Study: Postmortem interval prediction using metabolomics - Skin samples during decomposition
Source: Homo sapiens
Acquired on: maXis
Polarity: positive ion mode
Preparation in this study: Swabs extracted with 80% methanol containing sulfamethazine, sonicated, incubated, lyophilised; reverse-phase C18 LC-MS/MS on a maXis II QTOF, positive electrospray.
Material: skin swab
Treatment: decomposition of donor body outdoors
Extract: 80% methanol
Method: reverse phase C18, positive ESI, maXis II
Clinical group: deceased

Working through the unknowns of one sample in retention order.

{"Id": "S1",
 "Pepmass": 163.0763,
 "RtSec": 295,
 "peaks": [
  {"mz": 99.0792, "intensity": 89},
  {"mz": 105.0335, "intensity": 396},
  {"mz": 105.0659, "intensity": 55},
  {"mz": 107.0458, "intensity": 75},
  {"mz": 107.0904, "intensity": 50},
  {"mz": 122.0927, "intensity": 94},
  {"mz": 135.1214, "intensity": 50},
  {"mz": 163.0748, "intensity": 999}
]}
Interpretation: Best ion formula, uncertain: C10H11O2+. This scan alone may not settle the call.

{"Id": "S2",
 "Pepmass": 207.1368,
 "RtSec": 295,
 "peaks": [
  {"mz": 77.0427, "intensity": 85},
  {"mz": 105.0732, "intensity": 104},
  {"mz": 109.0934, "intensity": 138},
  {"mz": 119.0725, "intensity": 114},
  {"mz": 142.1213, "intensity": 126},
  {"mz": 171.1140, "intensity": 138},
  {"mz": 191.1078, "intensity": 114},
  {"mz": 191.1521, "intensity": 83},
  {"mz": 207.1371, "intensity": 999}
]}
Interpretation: Best ion formula, uncertain: C13H19O2+. This scan alone may not settle the call.

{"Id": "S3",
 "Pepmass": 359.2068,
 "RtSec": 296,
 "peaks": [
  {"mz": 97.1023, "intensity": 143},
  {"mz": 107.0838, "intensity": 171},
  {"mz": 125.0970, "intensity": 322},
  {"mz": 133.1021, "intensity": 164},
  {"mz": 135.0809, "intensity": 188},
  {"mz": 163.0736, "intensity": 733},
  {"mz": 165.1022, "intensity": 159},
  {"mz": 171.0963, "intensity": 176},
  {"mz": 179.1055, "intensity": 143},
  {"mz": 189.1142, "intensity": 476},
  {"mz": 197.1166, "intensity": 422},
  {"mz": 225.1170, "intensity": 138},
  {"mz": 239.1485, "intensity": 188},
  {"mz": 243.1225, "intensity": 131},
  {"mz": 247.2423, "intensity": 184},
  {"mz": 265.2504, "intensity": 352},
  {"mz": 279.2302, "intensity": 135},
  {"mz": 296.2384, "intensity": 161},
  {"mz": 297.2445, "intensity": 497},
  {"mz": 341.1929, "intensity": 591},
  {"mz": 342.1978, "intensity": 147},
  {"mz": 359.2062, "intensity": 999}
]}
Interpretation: Small ions: 97.1023 C7H13+.

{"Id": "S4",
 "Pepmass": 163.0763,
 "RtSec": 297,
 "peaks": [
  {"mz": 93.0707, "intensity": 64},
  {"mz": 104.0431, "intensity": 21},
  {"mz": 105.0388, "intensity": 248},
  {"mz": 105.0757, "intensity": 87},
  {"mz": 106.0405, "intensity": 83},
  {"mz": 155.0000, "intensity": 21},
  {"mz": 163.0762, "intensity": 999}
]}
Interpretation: Composition C10H11O2+; not identified further. This scan alone may not settle the call.

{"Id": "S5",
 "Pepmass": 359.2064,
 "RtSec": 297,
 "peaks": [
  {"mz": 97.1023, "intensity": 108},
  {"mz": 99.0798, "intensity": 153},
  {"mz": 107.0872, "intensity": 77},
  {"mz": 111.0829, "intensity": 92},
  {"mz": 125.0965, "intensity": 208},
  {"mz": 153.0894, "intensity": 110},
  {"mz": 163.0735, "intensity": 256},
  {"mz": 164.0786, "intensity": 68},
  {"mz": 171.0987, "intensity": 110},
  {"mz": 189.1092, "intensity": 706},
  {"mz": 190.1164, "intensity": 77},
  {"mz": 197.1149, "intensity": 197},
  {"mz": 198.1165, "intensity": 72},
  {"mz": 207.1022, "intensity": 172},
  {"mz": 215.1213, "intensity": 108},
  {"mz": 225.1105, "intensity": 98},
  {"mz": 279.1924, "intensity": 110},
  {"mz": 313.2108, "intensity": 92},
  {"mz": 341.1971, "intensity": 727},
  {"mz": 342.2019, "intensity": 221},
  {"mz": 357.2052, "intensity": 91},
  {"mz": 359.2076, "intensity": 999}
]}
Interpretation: Candidate ion formulas, none certain: C19H27N4O3+ 0.17. Mass differences fit H2O to 341.1971. Small ions: 107.0872 C8H11+, 97.1023 C7H13+.

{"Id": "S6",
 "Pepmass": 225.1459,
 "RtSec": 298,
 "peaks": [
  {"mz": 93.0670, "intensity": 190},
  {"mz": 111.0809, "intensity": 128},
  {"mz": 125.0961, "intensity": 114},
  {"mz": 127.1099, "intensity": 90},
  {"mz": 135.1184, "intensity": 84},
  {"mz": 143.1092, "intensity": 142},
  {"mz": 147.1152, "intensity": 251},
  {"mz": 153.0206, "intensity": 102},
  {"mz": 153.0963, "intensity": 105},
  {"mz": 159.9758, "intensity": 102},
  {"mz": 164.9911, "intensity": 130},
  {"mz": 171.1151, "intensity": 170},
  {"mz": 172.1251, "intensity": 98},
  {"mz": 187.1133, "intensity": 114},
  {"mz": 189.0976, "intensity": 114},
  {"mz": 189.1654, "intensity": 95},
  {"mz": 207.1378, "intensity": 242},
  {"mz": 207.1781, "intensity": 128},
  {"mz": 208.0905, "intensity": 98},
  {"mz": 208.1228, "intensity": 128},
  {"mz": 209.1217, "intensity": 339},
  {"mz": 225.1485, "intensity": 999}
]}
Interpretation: Best ion formula, uncertain: C13H21O3+. This scan alone may not settle the call.

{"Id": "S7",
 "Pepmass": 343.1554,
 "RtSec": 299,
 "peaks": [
  {"mz": 95.0792, "intensity": 38},
  {"mz": 105.0320, "intensity": 117, "label": "C7H5O+"},
  {"mz": 123.0835, "intensity": 44},
  {"mz": 125.0949, "intensity": 95, "label": "C8H13O+"},
  {"mz": 162.9895, "intensity": 50},
  {"mz": 163.0748, "intensity": 999, "label": "C10H11O2+ (loss of C10H12O3)"},
  {"mz": 164.0817, "intensity": 63},
  {"mz": 165.0957, "intensity": 42},
  {"mz": 171.1162, "intensity": 41, "label": "C13H15+ (loss of C7H8O5)"},
  {"mz": 175.0957, "intensity": 38},
  {"mz": 181.1138, "intensity": 41},
  {"mz": 183.1031, "intensity": 51, "label": "C10H15O3+ (loss of C10H8O2)"},
  {"mz": 186.1224, "intensity": 41},
  {"mz": 189.1135, "intensity": 154, "label": "C9H17O4+ (loss of C11H6O)"},
  {"mz": 197.1208, "intensity": 54},
  {"mz": 293.2143, "intensity": 50},
  {"mz": 309.1991, "intensity": 51},
  {"mz": 325.1982, "intensity": 47},
  {"mz": 327.1816, "intensity": 50},
  {"mz": 327.2148, "intensity": 97},
  {"mz": 341.2021, "intensity": 144},
  {"mz": 341.2398, "intensity": 54}
]}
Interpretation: [M+H]+ of C20H22O5; probably Di(propylene glycol) dibenzoate, CC(COCC(C)OC(=O)c1ccccc1)OC(=O)c1ccccc1 or a near isomer. (p = 0.74).
Possible structures for C20H22O5 [M+H]+ (probability): Di(propylene glycol) dibenzoate, CC(COCC(C)OC(=O)c1ccccc1)OC(=O)c1ccccc1, p=0.48; other, p=0.52

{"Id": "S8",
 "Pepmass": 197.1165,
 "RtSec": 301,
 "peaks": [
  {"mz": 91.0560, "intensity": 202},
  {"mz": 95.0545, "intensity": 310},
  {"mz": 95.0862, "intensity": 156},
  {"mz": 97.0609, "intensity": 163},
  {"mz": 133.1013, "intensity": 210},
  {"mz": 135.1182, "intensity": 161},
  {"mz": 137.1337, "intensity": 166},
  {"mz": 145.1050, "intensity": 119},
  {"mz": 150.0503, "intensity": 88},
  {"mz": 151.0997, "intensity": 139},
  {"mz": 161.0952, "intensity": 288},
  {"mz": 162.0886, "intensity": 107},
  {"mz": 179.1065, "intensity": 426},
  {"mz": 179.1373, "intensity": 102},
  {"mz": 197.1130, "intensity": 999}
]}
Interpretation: Mass differences fit H2O to 179.1065, 2 H2O to 161.0952, CH2O2 + H2O to 133.1013. Small ions: 137.1337 C10H17+, 135.1182 C10H15+, 95.0862 C7H11+.

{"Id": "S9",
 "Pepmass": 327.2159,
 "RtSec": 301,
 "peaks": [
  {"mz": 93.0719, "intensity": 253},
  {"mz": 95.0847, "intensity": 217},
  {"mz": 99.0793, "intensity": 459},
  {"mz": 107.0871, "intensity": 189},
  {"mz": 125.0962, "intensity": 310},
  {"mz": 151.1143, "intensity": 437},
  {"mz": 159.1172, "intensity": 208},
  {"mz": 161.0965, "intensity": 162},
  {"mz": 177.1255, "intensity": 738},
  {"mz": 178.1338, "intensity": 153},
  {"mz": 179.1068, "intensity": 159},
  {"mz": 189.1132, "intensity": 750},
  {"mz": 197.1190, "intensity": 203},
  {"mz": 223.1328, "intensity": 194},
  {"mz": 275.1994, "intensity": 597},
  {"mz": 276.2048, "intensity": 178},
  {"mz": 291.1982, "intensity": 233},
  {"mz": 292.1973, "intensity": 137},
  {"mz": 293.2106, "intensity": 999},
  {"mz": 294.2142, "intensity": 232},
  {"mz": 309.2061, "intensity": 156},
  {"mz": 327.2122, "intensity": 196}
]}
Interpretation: Composition C18H31O5+; not identified further.

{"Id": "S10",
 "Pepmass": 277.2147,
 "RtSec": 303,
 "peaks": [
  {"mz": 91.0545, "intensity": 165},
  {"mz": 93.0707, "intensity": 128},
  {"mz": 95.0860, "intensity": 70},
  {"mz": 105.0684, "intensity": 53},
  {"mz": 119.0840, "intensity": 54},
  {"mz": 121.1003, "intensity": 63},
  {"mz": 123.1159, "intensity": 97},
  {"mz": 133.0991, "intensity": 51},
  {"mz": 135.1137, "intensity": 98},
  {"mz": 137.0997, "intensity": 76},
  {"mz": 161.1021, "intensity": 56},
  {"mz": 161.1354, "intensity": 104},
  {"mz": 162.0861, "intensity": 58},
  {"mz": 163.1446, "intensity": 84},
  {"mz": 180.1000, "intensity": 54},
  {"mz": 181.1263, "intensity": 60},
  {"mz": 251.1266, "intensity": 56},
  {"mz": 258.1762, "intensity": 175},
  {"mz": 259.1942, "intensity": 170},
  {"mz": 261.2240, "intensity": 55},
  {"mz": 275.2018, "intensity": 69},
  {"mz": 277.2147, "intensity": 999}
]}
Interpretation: Best ion formula, uncertain: C18H29O2+.

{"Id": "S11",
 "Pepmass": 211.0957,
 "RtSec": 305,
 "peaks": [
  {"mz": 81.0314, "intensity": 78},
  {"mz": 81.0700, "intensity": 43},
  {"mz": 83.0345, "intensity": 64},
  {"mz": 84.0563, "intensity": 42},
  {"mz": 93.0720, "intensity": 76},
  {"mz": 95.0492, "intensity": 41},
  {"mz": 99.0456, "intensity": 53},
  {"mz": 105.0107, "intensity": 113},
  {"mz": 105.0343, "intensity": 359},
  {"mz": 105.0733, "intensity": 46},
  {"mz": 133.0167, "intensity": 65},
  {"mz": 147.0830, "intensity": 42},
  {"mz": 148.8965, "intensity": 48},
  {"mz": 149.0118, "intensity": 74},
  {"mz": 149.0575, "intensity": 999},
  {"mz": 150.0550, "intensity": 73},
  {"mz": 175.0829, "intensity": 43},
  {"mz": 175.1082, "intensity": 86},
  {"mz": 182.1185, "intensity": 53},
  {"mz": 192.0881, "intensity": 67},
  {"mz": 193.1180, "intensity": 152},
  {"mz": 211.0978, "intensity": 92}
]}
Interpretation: Composition C11H15O4+; not identified further. This scan alone may not settle the call. Some main peaks are unassigned, so the spectrum may be mixed.

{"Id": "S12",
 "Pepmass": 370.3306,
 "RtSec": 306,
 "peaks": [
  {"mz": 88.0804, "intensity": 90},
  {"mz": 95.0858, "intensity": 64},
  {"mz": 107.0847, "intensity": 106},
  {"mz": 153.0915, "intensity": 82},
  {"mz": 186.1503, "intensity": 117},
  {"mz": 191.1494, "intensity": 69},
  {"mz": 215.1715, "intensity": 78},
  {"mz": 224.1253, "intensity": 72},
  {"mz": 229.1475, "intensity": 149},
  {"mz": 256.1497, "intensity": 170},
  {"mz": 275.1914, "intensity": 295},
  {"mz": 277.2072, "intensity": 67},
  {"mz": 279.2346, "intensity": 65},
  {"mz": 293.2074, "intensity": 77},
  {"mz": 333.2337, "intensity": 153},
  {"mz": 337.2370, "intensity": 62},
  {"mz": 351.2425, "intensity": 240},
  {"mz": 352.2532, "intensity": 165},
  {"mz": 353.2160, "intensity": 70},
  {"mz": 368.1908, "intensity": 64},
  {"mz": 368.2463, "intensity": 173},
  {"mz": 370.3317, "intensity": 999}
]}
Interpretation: Composition C22H44NO3+; not identified further. This scan alone may not settle the call.

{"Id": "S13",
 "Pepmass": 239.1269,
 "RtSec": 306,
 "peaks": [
  {"mz": 95.0694, "intensity": 38},
  {"mz": 96.0831, "intensity": 33},
  {"mz": 105.0327, "intensity": 231, "label": "C7H5O+ (loss of C6H14O3)"},
  {"mz": 111.0772, "intensity": 31},
  {"mz": 117.0911, "intensity": 89, "label": "C6H13O2+ (loss of C7H6O2)"},
  {"mz": 137.0923, "intensity": 55},
  {"mz": 163.0738, "intensity": 999, "label": "C10H11O2+ (loss of C3H8O2)"},
  {"mz": 164.0791, "intensity": 142},
  {"mz": 167.1050, "intensity": 36},
  {"mz": 181.0894, "intensity": 34},
  {"mz": 187.1526, "intensity": 62},
  {"mz": 195.1469, "intensity": 42},
  {"mz": 195.1811, "intensity": 69},
  {"mz": 199.1410, "intensity": 38},
  {"mz": 212.9864, "intensity": 50},
  {"mz": 221.1944, "intensity": 53},
  {"mz": 233.0729, "intensity": 43}
]}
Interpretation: Likely formula C13H18O4 ([M+H]+, ion C13H19O4+). Class: Benzene and substituted derivatives. This scan alone may not settle the call. (p = 0.93).
Possible structures for C13H18O4 [M+H]+ (probability): 1-(2-hydroxypropoxy)propan-2-yl benzoate, CC(O)COCC(C)OC(=O)c1ccccc1, p=0.17; 1-(1-hydroxypropan-2-yloxy)propan-2-yl benzoate, CC(CO)OCC(C)OC(=O)c1ccccc1, p=0.08; 2-(2-hydroxypropoxy)propyl benzoate, CC(O)COC(C)COC(=O)c1ccccc1, p=0.08; 3-(3-hydroxypropoxy)propyl benzoate, O=C(OCCCOCCCO)c1ccccc1, p=0.05; 2-(1-hydroxypropan-2-yloxy)propyl benzoate, CC(CO)OC(C)COC(=O)c1ccccc1, p=0.04; other, p=0.58

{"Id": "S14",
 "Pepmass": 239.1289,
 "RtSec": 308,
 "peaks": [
  {"mz": 94.0479, "intensity": 41},
  {"mz": 105.0121, "intensity": 37},
  {"mz": 105.0341, "intensity": 192, "label": "C7H5O+ (loss of C6H14O3)"},
  {"mz": 113.0560, "intensity": 41},
  {"mz": 117.0837, "intensity": 34},
  {"mz": 119.0258, "intensity": 50},
  {"mz": 121.0625, "intensity": 31},
  {"mz": 121.1035, "intensity": 36},
  {"mz": 163.0764, "intensity": 999, "label": "C10H11O2+ (loss of C3H8O2)"},
  {"mz": 164.0451, "intensity": 34},
  {"mz": 164.0706, "intensity": 81},
  {"mz": 164.0906, "intensity": 32},
  {"mz": 174.1427, "intensity": 36},
  {"mz": 175.1313, "intensity": 52},
  {"mz": 177.1621, "intensity": 65},
  {"mz": 183.0994, "intensity": 37},
  {"mz": 184.0167, "intensity": 39},
  {"mz": 185.1373, "intensity": 34},
  {"mz": 191.1772, "intensity": 38},
  {"mz": 198.9898, "intensity": 56},
  {"mz": 211.2179, "intensity": 78},
  {"mz": 223.1661, "intensity": 104}
]}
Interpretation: Likely formula C13H18O4 ([M+H]+, ion C13H19O4+). Class: Benzene and substituted derivatives. This scan alone may not settle the call. (p = 0.92)

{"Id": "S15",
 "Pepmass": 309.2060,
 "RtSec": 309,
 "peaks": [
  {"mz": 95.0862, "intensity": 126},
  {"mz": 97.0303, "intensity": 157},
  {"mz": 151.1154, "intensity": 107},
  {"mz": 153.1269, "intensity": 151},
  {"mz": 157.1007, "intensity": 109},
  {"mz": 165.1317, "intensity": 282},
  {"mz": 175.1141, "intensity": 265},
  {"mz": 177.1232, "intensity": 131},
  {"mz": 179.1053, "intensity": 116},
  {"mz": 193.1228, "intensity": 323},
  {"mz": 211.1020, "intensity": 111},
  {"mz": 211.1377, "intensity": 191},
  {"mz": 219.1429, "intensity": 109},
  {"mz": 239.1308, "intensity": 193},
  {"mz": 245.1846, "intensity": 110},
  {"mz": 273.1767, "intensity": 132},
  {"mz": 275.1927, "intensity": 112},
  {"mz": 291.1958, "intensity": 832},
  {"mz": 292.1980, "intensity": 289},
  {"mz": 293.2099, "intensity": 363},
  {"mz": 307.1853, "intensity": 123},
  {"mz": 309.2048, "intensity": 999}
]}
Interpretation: Best ion formula, uncertain: C18H29O4+.
